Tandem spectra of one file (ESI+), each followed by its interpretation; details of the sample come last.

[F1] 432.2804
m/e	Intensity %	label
89.0598	100	C4H9O2+ (*CCOCCO)
151.0752	16	C9H11O2+
87.0441	9	C4H7O2+
123.0440	7	C7H7O2+
98.9841	7
237.1227	6
85.0284	6	C4H5O2+
319.9248	5
212.8566	5
315.9586	5
114.0665	5
347.3079	5
262.0162	5
295.7181	5
183.0896	5
196.0982	5
247.8416	3
67.9719	3
173.9885	3
Best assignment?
Likely Nonaethylene glycol, OCCOCCOCCOCCOCCOCCOCCOCCOCCO (C18H38O10, [M+NH4]+). A better scan would help confirm this. Confidence 0.86. CE 60.
Chance of each structure for C18H38O10 [M+NH4]+: Nonaethylene glycol, OCCOCCOCCOCCOCCOCCOCCOCCOCCO: 0.86; other: 0.14

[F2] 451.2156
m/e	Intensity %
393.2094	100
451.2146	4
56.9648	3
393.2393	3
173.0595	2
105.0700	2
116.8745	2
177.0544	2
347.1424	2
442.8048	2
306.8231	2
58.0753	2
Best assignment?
Formula candidates: C24H35O6S+ (42% of fragment height). CE 60.

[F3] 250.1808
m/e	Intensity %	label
58.0654	100	C3H8N+
232.0144	6
125.0234	5
226.9273	5
250.1802	4	precursor
227.9262	3
194.1264	3
186.0090	3
232.1331	2
232.0978	2
Best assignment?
Tentatively N,O-Desmethyltramadol, CN(C)CC1CCCCC1(O)c1cccc(O)c1 (C15H23NO2, [M+H]+). Confidence 0.70. CE 25.
Chance of each structure for C15H23NO2 [M+H]+: N,O-Desmethyltramadol, CN(C)CC1CCCCC1(O)c1cccc(O)c1: 0.70; other: 0.30

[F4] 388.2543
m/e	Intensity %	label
89.0598	100	C4H9O2+ (*CCOCCO)
84.9595	14
56.9647	13
197.9872	10
91.0540	10	C7H7+
185.0706	9
87.0440	9	C4H7O2+
166.9285	6
70.0651	6
231.0900	6
260.3223	6
114.0661	6
84.0806	5
168.8615	5
116.9659	5
161.1774	5
381.6663	5
85.0286	5	C4H5O2+
107.0701	5	C4H11O3+ (*OCCOCCO)
362.0432	5
206.8013	4
295.0192	3
Best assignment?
Likely Octaethylene glycol, OCCOCCOCCOCCOCCOCCOCCOCCO (C16H34O9, [M+NH4]+). Confidence 0.83. CE 60.
Chance of each structure for C16H34O9 [M+NH4]+: Octaethylene glycol, OCCOCCOCCOCCOCCOCCOCCOCCO: 0.83; other: 0.17

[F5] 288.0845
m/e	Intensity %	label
288.0847	100	precursor
141.0160	55	C4H6NaO4+
188.0685	44	C9H11NNaO2+
142.0627	21	C8H9NNa+
265.0188	19
242.1752	12
270.1122	9
246.8799	7
218.8846	7
224.1643	7
138.0549	6	C7H8NO2+
228.1593	6
265.0377	6
199.0587	6	C7H12NaO5+ (loss of C6H3N)
106.0863	5
232.9920	5
84.0444	5	C4H6NO+
170.0607	5	C11H8NO+
265.0747	4
260.1290	4
147.8864	4
270.1306	4
112.0760	4	C6H10NO+
264.8527	4
190.0314	4
57.0886	4
198.1853	4
163.9916	4
247.0651	4
223.9494	4
121.0092	4
142.8552	4
172.8152	3
91.1147	3
270.0748	3	C13H13NNaO4+ (loss of H2O)
206.7689	3
Identity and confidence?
Best ion formula, uncertain: C13H15NNaO5+. Confidence 0.70. CE 25.

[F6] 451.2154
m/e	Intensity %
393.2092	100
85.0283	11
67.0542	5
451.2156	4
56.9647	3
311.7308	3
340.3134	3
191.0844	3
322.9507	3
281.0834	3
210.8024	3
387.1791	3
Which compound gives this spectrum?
By mass alone: 85.0283 C4H5O2+, 67.0542 C5H7+. CE 60.

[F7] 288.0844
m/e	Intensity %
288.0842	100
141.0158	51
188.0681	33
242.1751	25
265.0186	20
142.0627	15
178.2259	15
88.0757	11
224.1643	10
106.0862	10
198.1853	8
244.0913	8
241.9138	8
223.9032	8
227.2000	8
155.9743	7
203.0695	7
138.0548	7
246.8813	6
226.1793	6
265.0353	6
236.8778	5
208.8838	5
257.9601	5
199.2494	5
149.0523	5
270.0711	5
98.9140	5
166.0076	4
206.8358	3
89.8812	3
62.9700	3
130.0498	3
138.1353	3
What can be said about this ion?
Best ion formula, uncertain: C13H15NNaO5+. A better scan would help confirm this. CE 25.

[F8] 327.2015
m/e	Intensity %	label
89.0599	100	C4H9O2+
85.0286	6	C4H5O2+
87.0439	5	C4H7O2+
98.9841	5
270.9206	4
81.0699	3
116.9662	3
169.9697	3
133.0857	3
95.0490	3
252.9101	3
107.0702	3
56.9648	3
67.0543	2
84.9596	2
213.9922	2
180.9945	2
233.0357	2
Best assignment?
Tentatively heptaethylene glycol, OCCOCCOCCOCCOCCOCCOCCO (C14H30O8, [M+H]+). Confidence 0.68. CE 50.
Chance of each structure for C14H30O8 [M+H]+: heptaethylene glycol, OCCOCCOCCOCCOCCOCCOCCO: 0.68; other: 0.32

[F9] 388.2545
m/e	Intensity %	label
89.0599	100	C4H9O2+ (*CCOCCO)
213.0797	34
185.0709	23
84.0807	13
231.0904	12
85.0284	11	C4H5O2+
197.9874	11
213.0670	9
133.0856	8	C6H13O3+ (*CCOCCOCCO)
70.0651	8
131.0855	8	C10H11+
195.0694	7
158.9883	7
121.1012	7	C9H13+
215.1812	7
80.9320	7
97.9043	6
248.8335	6
114.0666	6
352.0144	6
383.0620	6
113.0581	6
96.1033	6
230.0785	5
230.8144	5
357.1194	4
321.6708	3
What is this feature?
Likely Octaethylene glycol, OCCOCCOCCOCCOCCOCCOCCOCCO (C16H34O9, [M+NH4]+). Confidence 0.81. CE 50.
Chance of each structure for C16H34O9 [M+NH4]+: Octaethylene glycol, OCCOCCOCCOCCOCCOCCOCCOCCO: 0.81; other: 0.19

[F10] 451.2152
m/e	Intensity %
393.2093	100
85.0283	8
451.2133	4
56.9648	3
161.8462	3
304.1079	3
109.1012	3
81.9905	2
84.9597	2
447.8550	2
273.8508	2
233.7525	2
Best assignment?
Formula candidates: C24H35O6S+ (47% of fragment height); C27H32ClN2O2+ (47% of fragment height). By mass alone: 85.0283 C4H5O2+. CE 60.

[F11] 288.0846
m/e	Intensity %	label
288.0846	100	precursor
141.0161	52	C4H6NaO4+
188.0684	38	C9H11NNaO2+
142.0630	21	C8H9NNa+
246.8804	14
242.1752	10
170.0599	8	C11H8NO+
106.0862	8
224.1642	7
228.1585	7
265.0179	6
247.0082	6
208.8829	6
88.0757	5	C4H10NO+
228.8698	5
203.0705	5	C12H11O3+ (loss of CH4NNaO2)
265.0735	5
156.1342	4
182.1533	4
84.0441	4	C4H6NO+
207.9616	4
123.0006	4
169.1495	4
237.9085	4
218.8854	4
272.7368	2
234.9168	2
Best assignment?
Best ion formula, uncertain: C13H15NNaO5+. A better scan would help confirm this. Confidence 0.79. CE 25.

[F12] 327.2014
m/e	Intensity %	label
89.0599	100	C4H9O2+
252.9105	7
98.9839	6
87.0440	4	C4H7O2+
95.0491	4
85.0283	4
56.9648	4
234.8997	4
151.0337	4
67.0542	3
107.0492	3
91.0543	3
180.9946	3
216.8889	3
93.0698	3
142.9818	3
280.0893	3
275.1304	3
131.0078	3
149.0183	3
84.9597	2
167.0708	2
60.8966	2
What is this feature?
Tentatively heptaethylene glycol, OCCOCCOCCOCCOCCOCCOCCO (C14H30O8, [M+H]+). Confidence 0.68. CE 50.
Chance of each structure for C14H30O8 [M+H]+: heptaethylene glycol, OCCOCCOCCOCCOCCOCCOCCO: 0.68; other: 0.32

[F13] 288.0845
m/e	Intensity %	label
288.0844	100	precursor
141.0158	56	C4H6NaO4+
188.0683	33	C9H11NNaO2+
242.1753	30
265.0186	20
142.0626	14	C8H9NNa+
246.8797	13
224.1644	10
228.1596	8
88.0757	6	C4H10NO+
203.0702	6	C12H11O3+ (loss of CH4NNaO2)
270.1117	5
198.1847	5
265.0750	5
270.2065	5
271.0762	5
92.9581	5
106.0860	4
265.0345	4
83.0860	4	C6H11+
Identity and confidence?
Best ion formula, uncertain: C13H15NNaO5+. A better scan would help confirm this. Confidence 0.79. CE 25.

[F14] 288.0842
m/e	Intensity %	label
288.0841	100	precursor
141.0158	46	C4H6NaO4+
188.0681	38	C9H11NNaO2+
142.0626	23	C8H9NNa+
246.8793	11
242.1747	10
224.1646	9
208.8826	8
106.0864	7
265.0186	7
130.0497	7	C5H8NO3+
236.8775	6
170.0600	6	C11H8NO+
88.0757	6	C4H10NO+
199.1329	5
227.1391	5
241.9152	5
88.9301	5
254.8894	4
198.1853	4
178.2081	4
88.1192	4
177.9178	4
228.1589	4
265.0364	4
150.9123	4
70.0212	4
63.9832	2
Identity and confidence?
Best ion formula, uncertain: C13H15NNaO5+. A better scan would help confirm this. Confidence 0.79. CE 25.

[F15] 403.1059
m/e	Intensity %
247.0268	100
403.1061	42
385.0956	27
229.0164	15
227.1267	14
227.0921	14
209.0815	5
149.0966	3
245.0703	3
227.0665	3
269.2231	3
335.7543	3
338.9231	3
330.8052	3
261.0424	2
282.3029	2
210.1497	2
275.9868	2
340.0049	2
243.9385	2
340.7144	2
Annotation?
Formula candidates: C20H20ClN2O5+ (62% of fragment height). Neutral losses: H2O to 385.0956. CE 25.

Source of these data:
Source given for the study: Homo sapiens
Dataset: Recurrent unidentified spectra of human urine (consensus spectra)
